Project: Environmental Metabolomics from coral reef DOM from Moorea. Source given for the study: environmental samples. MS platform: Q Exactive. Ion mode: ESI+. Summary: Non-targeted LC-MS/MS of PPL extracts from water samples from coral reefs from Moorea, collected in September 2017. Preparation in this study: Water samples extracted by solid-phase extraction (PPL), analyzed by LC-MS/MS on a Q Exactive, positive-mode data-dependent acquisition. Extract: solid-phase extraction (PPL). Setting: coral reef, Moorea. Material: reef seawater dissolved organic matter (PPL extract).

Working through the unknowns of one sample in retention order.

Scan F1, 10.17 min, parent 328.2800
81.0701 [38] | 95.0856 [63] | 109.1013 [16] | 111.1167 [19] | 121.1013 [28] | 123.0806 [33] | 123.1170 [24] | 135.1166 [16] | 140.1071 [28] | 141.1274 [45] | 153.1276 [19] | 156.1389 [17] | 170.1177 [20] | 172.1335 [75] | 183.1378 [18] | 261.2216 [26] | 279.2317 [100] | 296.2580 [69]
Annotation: Fragments with one fitting formula: 123.1170 C9H15+, 123.0806 C8H11O+, 121.1013 C9H13+, 111.1167 C8H15+, 109.1013 C8H13+, 95.0856 C7H11+, 81.0701 C6H9+.

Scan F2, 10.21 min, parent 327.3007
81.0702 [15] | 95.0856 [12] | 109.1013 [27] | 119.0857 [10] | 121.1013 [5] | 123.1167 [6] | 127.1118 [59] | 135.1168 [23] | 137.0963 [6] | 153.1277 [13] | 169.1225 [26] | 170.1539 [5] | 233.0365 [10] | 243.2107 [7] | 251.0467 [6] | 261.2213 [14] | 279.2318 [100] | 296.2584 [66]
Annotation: Losses from the precursor: CH5N to 296.2584. Fragments with one fitting formula: 169.1225 C10H17O2+, 153.1277 C10H17O+, 135.1168 C10H15+, 127.1118 C8H15O+, 123.1167 C9H15+, 121.1013 C9H13+, 119.0857 C9H11+, 109.1013 C8H13+, 95.0856 C7H11+, 81.0702 C6H9+. Formula candidates: C19H39N2O2+ 0.16.

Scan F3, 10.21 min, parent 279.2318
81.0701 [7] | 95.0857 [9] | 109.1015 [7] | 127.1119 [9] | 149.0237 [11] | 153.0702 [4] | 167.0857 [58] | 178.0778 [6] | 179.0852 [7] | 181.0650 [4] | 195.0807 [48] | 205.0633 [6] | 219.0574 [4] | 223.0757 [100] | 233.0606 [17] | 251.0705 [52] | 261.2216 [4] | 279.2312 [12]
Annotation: Composition C18H31O2+; not identified further. This scan alone may not settle the call. Some main peaks are unassigned, so the spectrum may be mixed.

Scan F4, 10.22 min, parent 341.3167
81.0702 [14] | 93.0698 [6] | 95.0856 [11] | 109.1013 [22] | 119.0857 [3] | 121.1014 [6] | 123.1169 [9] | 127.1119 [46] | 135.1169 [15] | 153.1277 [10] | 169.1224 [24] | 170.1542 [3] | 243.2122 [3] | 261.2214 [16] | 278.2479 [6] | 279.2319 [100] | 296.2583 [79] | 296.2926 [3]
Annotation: Ion formula probably C20H41N2O2+. Confidence 0.69.
Peak formulas, by exact mass: m/z 296.2583 C18H34NO2+ (loss of C2H7N); m/z 278.2479 C18H32NO+ (loss of C2H9NO); m/z 169.1224 C10H17O2+ (loss of C10H24N2); m/z 153.1277 C10H17O+ (loss of C10H24N2O); m/z 135.1169 C10H15+; m/z 127.1119 C8H15O+; m/z 123.1169 C9H15+; m/z 121.1014 C9H13+; m/z 109.1013 C8H13+; m/z 95.0856 C7H11+; m/z 93.0698 C7H9+; m/z 81.0702 C6H9+

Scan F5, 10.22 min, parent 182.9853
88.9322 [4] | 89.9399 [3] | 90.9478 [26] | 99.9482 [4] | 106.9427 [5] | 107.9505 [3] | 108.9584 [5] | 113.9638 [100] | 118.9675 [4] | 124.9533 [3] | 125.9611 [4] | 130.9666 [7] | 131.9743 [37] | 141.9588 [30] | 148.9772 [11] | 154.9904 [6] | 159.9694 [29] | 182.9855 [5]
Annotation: Likely iron adduct ion: FeC5H7N2O2+. Confidence 0.91.

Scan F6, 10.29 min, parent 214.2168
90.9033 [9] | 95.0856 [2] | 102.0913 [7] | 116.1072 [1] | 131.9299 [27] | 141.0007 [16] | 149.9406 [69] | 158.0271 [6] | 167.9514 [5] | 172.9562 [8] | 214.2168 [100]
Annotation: Reads as inorganic or metal-containing ion. Confidence 0.80.

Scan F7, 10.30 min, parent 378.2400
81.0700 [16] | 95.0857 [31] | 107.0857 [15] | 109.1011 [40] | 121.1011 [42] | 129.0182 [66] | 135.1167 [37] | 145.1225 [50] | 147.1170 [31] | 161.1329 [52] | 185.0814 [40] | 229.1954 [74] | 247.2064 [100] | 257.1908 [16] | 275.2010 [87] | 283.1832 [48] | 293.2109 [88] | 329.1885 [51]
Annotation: Formula candidates: C18H37NO5P+ 0.57. If right, neutral C18H36NO5P, [M+H]+. Assuming C18H37NO5P+: fragment formulas: 329.1885 C17H30O4P+, 275.2010 C18H27O2+, 247.2064 C17H27O+, 229.1954 C17H25+, 161.1329 C12H17+, 147.1170 C11H15+, 145.1225 C8H17O2+, 135.1167 C10H15+, 121.1011 C9H13+, 109.1011 C8H13+, 107.0857 C8H11+, 95.0857 C7H11+, 81.0700 C6H9+.

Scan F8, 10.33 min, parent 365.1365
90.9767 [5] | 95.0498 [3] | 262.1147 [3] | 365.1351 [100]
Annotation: Ion formula probably C20H22NaO5+. Another ion of the same compound would help confirm this.
